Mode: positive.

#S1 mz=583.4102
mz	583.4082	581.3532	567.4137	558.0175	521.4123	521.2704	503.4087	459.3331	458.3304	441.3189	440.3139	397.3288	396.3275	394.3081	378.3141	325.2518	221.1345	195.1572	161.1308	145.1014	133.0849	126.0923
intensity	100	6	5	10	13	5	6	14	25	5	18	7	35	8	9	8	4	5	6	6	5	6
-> Low-mass fragments fit 145.1014 C11H13+. No formula scored well. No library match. RT = 367 s

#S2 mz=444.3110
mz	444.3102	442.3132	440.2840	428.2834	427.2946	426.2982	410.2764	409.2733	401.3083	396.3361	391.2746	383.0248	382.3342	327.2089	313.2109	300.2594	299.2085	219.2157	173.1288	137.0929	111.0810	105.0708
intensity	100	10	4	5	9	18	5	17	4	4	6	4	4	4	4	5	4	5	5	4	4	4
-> Tentative composition C27H42NO4+. RT = 330 s

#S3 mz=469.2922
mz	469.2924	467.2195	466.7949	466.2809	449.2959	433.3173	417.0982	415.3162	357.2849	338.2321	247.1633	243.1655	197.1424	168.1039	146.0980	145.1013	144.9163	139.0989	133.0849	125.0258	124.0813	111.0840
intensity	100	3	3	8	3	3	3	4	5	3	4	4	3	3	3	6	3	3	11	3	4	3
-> Ion formula C27H42NaO5+; adduct and structure open. This ion alone may not settle the call. RT = 269 s

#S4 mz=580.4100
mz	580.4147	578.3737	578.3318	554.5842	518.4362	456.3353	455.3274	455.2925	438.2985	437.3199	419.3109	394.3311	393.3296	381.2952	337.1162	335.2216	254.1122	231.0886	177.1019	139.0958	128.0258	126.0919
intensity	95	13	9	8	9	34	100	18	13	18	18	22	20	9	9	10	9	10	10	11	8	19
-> Low-mass fragments fit 126.0919 C7H12NO+. No formula scored well. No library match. RT = 329 s

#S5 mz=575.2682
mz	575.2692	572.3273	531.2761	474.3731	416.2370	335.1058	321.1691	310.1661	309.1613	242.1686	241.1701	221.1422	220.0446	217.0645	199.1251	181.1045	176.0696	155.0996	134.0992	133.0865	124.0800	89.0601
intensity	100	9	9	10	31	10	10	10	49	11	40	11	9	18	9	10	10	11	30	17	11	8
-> Mass differences fit CO2 to 531.2761. Low-mass fragments fit 133.0865 C6H13O3+, 89.0601 C4H9O2+. Often a marker: 133.0865 (polyethylene glycol unit), 89.0601 (polyethylene glycol unit); isomers are possible. No formula scored well. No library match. RT = 267 s

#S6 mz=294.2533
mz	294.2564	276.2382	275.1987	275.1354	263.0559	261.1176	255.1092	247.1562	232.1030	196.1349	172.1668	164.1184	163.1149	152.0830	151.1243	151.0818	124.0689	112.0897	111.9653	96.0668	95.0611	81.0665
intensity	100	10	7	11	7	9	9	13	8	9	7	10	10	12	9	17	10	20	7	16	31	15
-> Low-mass fragments fit 164.1184 C9H14N3+. No formula scored well. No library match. RT = 296 s

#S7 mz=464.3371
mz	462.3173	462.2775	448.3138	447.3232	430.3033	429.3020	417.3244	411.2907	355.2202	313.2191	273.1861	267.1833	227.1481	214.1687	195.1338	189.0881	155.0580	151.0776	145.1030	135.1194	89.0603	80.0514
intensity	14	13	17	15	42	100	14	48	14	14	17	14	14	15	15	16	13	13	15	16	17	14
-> Tentative composition C27H46NO5+. RT = 269 s

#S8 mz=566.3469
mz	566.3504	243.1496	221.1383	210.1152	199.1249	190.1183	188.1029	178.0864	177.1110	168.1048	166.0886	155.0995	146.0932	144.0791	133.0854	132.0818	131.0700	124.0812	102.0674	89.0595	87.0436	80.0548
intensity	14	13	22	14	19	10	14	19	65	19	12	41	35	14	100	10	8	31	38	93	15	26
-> Low-mass fragments fit 131.0700 C6H11O3+, 89.0595 C4H9O2+, 87.0436 C4H7O2+. Often a marker: 89.0595 (polyethylene glycol unit); isomers are possible. No formula scored well. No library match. RT = 274 s

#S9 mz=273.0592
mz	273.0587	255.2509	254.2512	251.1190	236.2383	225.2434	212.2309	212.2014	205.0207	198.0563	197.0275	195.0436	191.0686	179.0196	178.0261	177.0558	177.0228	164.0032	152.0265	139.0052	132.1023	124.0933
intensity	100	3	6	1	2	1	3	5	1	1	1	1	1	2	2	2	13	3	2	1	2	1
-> Tentative composition C15H11ClFN2+. RT = 322 s

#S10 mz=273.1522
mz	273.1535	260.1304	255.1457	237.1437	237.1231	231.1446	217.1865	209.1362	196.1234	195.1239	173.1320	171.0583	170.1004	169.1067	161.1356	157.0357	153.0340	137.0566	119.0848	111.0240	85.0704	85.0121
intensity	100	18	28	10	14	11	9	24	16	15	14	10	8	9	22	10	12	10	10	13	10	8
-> Mass differences fit CH2O2 + H2O to 209.1362. No formula scored well. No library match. RT = 288 s

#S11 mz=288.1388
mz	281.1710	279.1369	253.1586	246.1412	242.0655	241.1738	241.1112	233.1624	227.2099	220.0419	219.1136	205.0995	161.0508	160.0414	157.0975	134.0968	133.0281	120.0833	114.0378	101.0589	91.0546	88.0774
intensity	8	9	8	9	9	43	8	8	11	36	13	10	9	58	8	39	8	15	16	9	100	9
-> Low-mass fragments fit 157.0975 C7H13N2O2+, 134.0968 C9H12N+, 91.0546 C7H7+. Often a marker: 91.0546 (benzyl or tropylium); isomers are possible. No formula scored well. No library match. RT = 263 s

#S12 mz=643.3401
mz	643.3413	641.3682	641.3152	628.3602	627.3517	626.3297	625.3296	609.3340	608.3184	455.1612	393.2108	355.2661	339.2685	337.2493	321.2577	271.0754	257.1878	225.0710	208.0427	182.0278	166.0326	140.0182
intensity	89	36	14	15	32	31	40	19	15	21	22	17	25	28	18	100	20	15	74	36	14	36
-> Mass differences fit H2O to 625.3296. No formula scored well. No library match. RT = 303 s

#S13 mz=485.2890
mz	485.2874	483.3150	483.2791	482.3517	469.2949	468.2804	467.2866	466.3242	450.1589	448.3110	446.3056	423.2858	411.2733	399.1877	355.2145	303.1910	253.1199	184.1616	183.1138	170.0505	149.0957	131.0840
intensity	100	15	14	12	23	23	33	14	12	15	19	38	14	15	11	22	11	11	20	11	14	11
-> Low-mass fragments fit 149.0957 C10H13O+. No formula scored well. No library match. RT = 286 s

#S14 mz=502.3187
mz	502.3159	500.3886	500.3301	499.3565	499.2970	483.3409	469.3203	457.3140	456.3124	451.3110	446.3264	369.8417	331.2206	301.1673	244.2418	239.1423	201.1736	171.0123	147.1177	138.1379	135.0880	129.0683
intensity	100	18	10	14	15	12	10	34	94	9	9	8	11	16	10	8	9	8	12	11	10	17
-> Tentative composition C29H44NO6+. A better scan would help confirm this. RT = 326 s

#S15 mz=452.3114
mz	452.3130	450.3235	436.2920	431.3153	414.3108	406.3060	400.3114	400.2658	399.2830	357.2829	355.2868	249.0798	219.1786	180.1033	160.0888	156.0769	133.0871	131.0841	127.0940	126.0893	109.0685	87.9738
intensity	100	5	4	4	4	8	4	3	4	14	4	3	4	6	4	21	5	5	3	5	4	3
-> Tentative composition C24H42N3O5+. A better scan would help confirm this. RT = 263 s

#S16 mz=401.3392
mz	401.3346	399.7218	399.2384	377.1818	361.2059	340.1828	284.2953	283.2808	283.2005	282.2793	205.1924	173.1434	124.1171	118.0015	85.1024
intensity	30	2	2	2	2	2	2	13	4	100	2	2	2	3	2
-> Formula candidates: C22H45N2O4+ 0.40. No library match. RT = 353 s

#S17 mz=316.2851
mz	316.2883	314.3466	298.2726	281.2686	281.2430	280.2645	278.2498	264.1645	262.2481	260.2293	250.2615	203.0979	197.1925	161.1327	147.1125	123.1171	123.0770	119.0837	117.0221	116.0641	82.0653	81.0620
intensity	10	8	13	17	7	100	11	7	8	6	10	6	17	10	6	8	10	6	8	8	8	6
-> Ion formula C18H38NO3+; adduct and structure open. (p = 0.99). RT = 311 s.
Peak assignments: 82.0653: C5H8N+; 123.1171: C9H15+; 161.1327: C12H17+; 280.2645: C18H34NO+

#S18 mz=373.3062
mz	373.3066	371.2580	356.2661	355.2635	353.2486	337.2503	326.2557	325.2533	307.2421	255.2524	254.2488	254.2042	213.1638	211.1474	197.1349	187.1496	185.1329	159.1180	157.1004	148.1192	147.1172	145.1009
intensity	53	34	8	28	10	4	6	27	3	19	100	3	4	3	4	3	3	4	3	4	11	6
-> C20H41N2O4+; most likely C20H40N2O4 as [M+H]+. No structure assigned. RT = 318 s

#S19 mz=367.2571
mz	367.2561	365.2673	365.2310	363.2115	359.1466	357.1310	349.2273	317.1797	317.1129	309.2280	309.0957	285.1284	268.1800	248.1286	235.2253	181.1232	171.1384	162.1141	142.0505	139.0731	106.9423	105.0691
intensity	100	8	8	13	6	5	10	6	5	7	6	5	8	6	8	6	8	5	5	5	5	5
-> Ion formula C18H36N2NaO4+; adduct and structure open. This ion alone may not settle the call. RT = 285 s

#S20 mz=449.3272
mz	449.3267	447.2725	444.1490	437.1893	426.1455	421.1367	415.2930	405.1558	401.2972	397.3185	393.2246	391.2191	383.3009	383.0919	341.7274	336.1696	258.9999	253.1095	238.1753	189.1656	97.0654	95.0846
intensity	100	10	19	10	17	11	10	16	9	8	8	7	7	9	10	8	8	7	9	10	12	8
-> Tentative composition C27H45O5+. A better scan would help confirm this. RT = 326 s

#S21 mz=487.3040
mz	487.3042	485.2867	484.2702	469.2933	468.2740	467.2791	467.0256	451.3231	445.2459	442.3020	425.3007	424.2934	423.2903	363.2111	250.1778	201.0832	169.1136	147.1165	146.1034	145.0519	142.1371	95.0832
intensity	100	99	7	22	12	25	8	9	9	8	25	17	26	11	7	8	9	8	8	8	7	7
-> Tentative composition C27H44NaO6+. RT = 285 s

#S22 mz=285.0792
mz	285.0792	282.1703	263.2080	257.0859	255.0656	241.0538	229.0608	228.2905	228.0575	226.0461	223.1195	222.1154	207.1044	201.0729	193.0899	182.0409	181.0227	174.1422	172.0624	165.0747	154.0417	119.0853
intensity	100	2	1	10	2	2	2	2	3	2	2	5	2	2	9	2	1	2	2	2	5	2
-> C16H14ClN2O+; most likely C16H13ClN2O as [M+H]+. No structure assigned. RT = 283 s

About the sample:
Species: Homo sapiens
Acquired on: maXis
Study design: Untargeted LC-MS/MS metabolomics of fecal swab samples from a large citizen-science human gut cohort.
Material: feces
Clinical group: unhealthy (not otherwise specified)
Extract: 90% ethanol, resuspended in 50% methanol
Project: AmericanGut3K dataset
Keywords: Fecal
